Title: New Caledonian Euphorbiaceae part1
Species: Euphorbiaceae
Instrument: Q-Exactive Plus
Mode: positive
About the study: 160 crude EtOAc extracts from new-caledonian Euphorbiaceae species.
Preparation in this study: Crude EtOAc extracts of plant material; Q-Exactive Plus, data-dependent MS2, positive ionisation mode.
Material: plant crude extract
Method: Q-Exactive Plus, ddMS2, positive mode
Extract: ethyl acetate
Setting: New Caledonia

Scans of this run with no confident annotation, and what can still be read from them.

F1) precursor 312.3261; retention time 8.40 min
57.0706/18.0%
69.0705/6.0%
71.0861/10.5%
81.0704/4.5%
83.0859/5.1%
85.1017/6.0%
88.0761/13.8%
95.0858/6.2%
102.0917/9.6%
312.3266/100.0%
Low-mass fragments fit 102.0917 C5H12NO+, 95.0858 C7H11+, 88.0761 C4H10NO+, 85.1017 C6H13+, 83.0859 C6H11+, 81.0704 C6H9+, 71.0861 C5H11+, 69.0705 C5H9+. No confident formula. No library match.

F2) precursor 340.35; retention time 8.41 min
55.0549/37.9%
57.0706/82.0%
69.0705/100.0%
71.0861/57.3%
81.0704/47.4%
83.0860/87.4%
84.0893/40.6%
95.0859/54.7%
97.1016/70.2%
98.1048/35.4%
Low-mass fragments fit 97.1016 C7H13+, 95.0859 C7H11+, 83.0860 C6H11+, 81.0704 C6H9+, 71.0861 C5H11+, 69.0705 C5H9+. No confident formula. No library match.

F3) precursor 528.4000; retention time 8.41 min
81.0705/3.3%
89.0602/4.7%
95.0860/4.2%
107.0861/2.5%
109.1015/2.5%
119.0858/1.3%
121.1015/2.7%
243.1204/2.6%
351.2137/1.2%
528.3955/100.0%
Low-mass fragments fit 119.0858 C9H11+, 109.1015 C8H13+, 107.0861 C8H11+, 95.0860 C7H11+, 89.0602 C4H9O2+, 81.0705 C6H9+. No confident formula. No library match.

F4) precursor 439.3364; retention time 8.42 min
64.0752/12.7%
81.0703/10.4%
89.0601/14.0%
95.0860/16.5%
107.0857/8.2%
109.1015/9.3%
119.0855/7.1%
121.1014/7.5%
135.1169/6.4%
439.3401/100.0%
Low-mass fragments fit 135.1169 C10H15+, 119.0855 C9H11+, 109.1015 C8H13+, 107.0857 C8H11+, 95.0860 C7H11+, 89.0601 C4H9O2+, 81.0703 C6H9+. No confident formula. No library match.

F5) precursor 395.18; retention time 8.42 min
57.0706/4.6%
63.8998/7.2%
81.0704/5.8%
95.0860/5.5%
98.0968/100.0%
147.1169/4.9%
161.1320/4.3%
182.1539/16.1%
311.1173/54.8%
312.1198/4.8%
Low-mass fragments fit 98.0968 C6H12N+, 95.0860 C7H11+, 81.0704 C6H9+. No confident formula. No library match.

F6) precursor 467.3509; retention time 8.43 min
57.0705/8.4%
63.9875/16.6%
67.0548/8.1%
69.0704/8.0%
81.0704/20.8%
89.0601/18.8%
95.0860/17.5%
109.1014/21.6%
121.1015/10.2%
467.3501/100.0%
Low-mass fragments fit 109.1014 C8H13+, 95.0860 C7H11+, 89.0601 C4H9O2+, 81.0704 C6H9+, 69.0704 C5H9+, 67.0548 C5H7+. No confident formula. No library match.

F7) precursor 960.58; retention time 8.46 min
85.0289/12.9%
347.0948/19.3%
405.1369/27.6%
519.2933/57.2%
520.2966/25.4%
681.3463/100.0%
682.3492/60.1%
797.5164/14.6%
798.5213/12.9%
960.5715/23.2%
Low-mass fragments fit 85.0289 C4H5O2+. No confident formula. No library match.

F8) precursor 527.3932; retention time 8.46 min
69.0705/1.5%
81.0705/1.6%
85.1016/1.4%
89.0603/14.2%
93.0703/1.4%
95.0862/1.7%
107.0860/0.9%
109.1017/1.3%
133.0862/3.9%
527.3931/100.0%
Low-mass fragments fit 133.0862 C6H13O3+, 109.1017 C8H13+, 107.0860 C8H11+, 95.0862 C7H11+, 93.0703 C7H9+, 89.0603 C4H9O2+, 85.1016 C6H13+, 81.0705 C6H9+, 69.0705 C5H9+. No confident formula. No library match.

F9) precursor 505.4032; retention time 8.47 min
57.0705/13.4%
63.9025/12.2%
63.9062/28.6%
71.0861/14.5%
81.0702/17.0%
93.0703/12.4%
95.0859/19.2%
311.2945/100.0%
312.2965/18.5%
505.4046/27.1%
Low-mass fragments fit 95.0859 C7H11+, 93.0703 C7H9+, 81.0702 C6H9+, 71.0861 C5H11+, 57.0705 C4H9+. No confident formula. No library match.

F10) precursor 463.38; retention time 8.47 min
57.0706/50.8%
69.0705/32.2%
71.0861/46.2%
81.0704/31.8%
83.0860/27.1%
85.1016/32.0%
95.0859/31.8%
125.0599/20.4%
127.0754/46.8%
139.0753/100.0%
Low-mass fragments fit 127.0754 C7H11O2+, 125.0599 C7H9O2+, 95.0859 C7H11+, 85.1016 C6H13+, 83.0860 C6H11+, 81.0704 C6H9+, 71.0861 C5H11+, 69.0705 C5H9+. No confident formula. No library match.

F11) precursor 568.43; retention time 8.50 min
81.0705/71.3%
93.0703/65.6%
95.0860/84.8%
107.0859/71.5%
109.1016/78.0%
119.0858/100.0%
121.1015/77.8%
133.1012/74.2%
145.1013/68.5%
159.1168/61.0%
Low-mass fragments fit 159.1168 C12H15+, 145.1013 C11H13+, 133.1012 C10H13+, 119.0858 C9H11+, 109.1016 C8H13+, 107.0859 C8H11+, 95.0860 C7H11+, 93.0703 C7H9+, 81.0705 C6H9+. No confident formula. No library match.

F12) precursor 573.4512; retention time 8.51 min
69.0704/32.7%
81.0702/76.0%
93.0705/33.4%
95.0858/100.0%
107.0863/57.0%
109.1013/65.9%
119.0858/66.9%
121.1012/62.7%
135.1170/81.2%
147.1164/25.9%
Low-mass fragments fit 135.1170 C10H15+, 119.0858 C9H11+, 109.1013 C8H13+, 95.0858 C7H11+, 93.0705 C7H9+, 81.0702 C6H9+, 69.0704 C5H9+. No confident formula. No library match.

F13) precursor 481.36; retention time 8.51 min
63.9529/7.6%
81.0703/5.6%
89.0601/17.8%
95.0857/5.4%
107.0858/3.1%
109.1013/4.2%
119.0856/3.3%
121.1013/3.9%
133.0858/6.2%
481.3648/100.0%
Low-mass fragments fit 133.0858 C6H13O3+, 119.0856 C9H11+, 109.1013 C8H13+, 107.0858 C8H11+, 95.0857 C7H11+, 89.0601 C4H9O2+, 81.0703 C6H9+. No confident formula. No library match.

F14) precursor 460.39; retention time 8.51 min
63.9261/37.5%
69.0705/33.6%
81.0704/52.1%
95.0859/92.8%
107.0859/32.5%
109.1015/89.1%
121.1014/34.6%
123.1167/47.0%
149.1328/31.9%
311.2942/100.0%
Low-mass fragments fit 149.1328 C11H17+, 123.1167 C9H15+, 109.1015 C8H13+, 107.0859 C8H11+, 95.0859 C7H11+, 81.0704 C6H9+, 69.0705 C5H9+. No confident formula. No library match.

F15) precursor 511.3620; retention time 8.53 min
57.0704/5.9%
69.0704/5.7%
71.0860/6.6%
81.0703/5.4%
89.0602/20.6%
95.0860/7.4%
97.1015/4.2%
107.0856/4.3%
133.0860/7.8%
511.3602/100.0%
Low-mass fragments fit 133.0860 C6H13O3+, 107.0856 C8H11+, 97.1015 C7H13+, 95.0860 C7H11+, 89.0602 C4H9O2+, 81.0703 C6H9+, 71.0860 C5H11+, 69.0704 C5H9+, 57.0704 C4H9+. No confident formula. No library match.

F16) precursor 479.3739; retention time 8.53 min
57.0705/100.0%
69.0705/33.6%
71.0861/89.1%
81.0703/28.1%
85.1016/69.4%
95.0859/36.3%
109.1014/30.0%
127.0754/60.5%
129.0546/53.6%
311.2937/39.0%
Low-mass fragments fit 129.0546 C6H9O3+, 127.0754 C7H11O2+, 109.1014 C8H13+, 95.0859 C7H11+, 85.1016 C6H13+, 81.0703 C6H9+, 71.0861 C5H11+, 69.0705 C5H9+. No confident formula. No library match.

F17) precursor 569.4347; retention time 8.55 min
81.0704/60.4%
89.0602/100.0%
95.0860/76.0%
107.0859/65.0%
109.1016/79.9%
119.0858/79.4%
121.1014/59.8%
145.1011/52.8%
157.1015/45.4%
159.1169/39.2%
Low-mass fragments fit 159.1169 C12H15+, 157.1015 C12H13+, 145.1011 C11H13+, 119.0858 C9H11+, 109.1016 C8H13+, 107.0859 C8H11+, 95.0860 C7H11+, 89.0602 C4H9O2+, 81.0704 C6H9+. No confident formula. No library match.

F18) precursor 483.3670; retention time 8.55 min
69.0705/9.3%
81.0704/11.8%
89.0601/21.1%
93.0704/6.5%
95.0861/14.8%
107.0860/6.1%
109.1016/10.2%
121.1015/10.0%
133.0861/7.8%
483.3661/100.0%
Low-mass fragments fit 133.0861 C6H13O3+, 109.1016 C8H13+, 107.0860 C8H11+, 95.0861 C7H11+, 93.0704 C7H9+, 89.0601 C4H9O2+, 81.0704 C6H9+, 69.0705 C5H9+. No confident formula. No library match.

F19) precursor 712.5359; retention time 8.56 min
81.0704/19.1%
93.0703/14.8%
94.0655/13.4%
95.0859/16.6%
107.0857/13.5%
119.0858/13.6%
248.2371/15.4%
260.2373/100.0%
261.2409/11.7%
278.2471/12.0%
Low-mass fragments fit 119.0858 C9H11+, 107.0857 C8H11+, 95.0859 C7H11+, 94.0655 C6H8N+, 93.0703 C7H9+, 81.0704 C6H9+. No confident formula. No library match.

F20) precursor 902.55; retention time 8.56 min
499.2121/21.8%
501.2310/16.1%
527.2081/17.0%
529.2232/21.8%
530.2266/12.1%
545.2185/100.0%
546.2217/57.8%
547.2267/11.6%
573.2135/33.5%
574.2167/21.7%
Likely formula C55H72N4O7 ([M+H]+, ion C55H73N4O7+). The selected precursor is its M+1 isotope peak.

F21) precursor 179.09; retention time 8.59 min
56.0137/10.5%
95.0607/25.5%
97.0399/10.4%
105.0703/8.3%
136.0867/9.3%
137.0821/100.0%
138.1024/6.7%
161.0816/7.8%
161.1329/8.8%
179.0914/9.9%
Low-mass fragments fit 137.0821 C6H9N4+, 105.0703 C8H9+, 97.0399 C4H5N2O+, 95.0607 C5H7N2+, 56.0137 C2H2NO+. No confident formula. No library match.

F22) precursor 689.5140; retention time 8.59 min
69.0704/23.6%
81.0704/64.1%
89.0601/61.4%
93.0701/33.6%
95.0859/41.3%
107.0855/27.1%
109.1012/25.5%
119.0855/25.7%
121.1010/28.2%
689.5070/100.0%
Low-mass fragments fit 119.0855 C9H11+, 109.1012 C8H13+, 107.0855 C8H11+, 95.0859 C7H11+, 93.0701 C7H9+, 89.0601 C4H9O2+, 81.0704 C6H9+, 69.0704 C5H9+. No confident formula. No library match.

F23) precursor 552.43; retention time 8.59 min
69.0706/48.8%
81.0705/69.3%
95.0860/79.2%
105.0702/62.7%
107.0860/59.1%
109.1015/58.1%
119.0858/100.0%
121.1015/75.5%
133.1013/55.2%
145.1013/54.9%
Low-mass fragments fit 145.1013 C11H13+, 133.1013 C10H13+, 119.0858 C9H11+, 109.1015 C8H13+, 107.0860 C8H11+, 105.0702 C8H9+, 95.0860 C7H11+, 81.0705 C6H9+. No confident formula. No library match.

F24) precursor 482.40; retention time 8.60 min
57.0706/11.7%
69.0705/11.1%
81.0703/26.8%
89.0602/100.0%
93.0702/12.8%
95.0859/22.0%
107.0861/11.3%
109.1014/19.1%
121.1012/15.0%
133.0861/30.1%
Low-mass fragments fit 133.0861 C6H13O3+, 109.1014 C8H13+, 107.0861 C8H11+, 95.0859 C7H11+, 93.0702 C7H9+, 89.0602 C4H9O2+, 81.0703 C6H9+, 69.0705 C5H9+. No confident formula. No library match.

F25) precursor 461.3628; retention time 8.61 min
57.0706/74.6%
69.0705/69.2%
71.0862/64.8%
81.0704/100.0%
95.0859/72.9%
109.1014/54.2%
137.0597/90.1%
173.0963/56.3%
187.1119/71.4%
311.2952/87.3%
Low-mass fragments fit 109.1014 C8H13+, 95.0859 C7H11+, 81.0704 C6H9+, 71.0862 C5H11+, 69.0705 C5H9+. No confident formula. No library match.

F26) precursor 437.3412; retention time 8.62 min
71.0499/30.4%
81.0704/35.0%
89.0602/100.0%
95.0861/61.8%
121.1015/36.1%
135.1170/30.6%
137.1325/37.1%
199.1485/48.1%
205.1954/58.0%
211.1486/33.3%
Low-mass fragments fit 137.1325 C10H17+, 135.1170 C10H15+, 95.0861 C7H11+, 89.0602 C4H9O2+, 81.0704 C6H9+. No confident formula. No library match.

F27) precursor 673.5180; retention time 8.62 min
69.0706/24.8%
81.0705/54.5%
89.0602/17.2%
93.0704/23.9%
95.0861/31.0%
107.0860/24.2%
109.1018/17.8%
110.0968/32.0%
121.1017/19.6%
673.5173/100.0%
Low-mass fragments fit 110.0968 C7H12N+, 109.1018 C8H13+, 107.0860 C8H11+, 95.0861 C7H11+, 93.0704 C7H9+, 89.0602 C4H9O2+, 81.0705 C6H9+. No confident formula. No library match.

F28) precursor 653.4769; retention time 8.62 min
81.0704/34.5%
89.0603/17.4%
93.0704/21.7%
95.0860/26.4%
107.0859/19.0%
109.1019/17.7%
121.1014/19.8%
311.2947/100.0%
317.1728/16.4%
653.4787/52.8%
Low-mass fragments fit 109.1019 C8H13+, 107.0859 C8H11+, 95.0860 C7H11+, 93.0704 C7H9+, 89.0603 C4H9O2+, 81.0704 C6H9+. No confident formula. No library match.

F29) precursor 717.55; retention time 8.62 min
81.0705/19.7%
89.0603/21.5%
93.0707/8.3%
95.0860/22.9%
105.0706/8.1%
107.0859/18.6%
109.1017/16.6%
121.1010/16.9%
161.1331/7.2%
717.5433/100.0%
Low-mass fragments fit 161.1331 C12H17+, 109.1017 C8H13+, 107.0859 C8H11+, 105.0706 C8H9+, 95.0860 C7H11+, 89.0603 C4H9O2+, 81.0705 C6H9+. No confident formula. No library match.

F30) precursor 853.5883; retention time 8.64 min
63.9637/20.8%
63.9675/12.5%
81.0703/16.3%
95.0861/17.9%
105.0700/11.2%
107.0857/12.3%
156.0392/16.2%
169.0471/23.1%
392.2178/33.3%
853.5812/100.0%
Low-mass fragments fit 107.0857 C8H11+, 105.0700 C8H9+, 95.0861 C7H11+, 81.0703 C6H9+. No confident formula. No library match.

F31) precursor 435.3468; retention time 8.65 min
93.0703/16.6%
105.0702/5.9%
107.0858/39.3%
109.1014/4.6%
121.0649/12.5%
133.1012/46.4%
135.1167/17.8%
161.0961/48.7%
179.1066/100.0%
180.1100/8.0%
Low-mass fragments fit 135.1167 C10H15+, 133.1012 C10H13+, 121.0649 C8H9O+, 107.0858 C8H11+, 105.0702 C8H9+, 93.0703 C7H9+. No confident formula. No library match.

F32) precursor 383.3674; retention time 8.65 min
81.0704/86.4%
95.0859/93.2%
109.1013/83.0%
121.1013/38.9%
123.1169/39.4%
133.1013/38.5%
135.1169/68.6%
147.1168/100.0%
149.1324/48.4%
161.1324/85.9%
Low-mass fragments fit 161.1324 C12H17+, 149.1324 C11H17+, 147.1168 C11H15+, 135.1169 C10H15+, 133.1013 C10H13+, 123.1169 C9H15+, 109.1013 C8H13+, 95.0859 C7H11+, 81.0704 C6H9+. No confident formula. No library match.

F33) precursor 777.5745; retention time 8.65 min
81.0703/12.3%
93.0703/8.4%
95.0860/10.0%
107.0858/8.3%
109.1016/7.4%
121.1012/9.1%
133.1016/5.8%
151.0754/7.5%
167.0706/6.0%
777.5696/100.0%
Low-mass fragments fit 167.0706 C9H11O3+, 133.1016 C10H13+, 109.1016 C8H13+, 107.0858 C8H11+, 95.0860 C7H11+, 93.0703 C7H9+, 81.0703 C6H9+. No confident formula. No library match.

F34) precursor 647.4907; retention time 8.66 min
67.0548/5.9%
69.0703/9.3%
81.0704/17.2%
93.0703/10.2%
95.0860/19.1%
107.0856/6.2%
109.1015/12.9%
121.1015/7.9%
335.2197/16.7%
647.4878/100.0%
Low-mass fragments fit 109.1015 C8H13+, 107.0856 C8H11+, 95.0860 C7H11+, 93.0703 C7H9+, 81.0704 C6H9+, 69.0703 C5H9+, 67.0548 C5H7+. No confident formula. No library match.
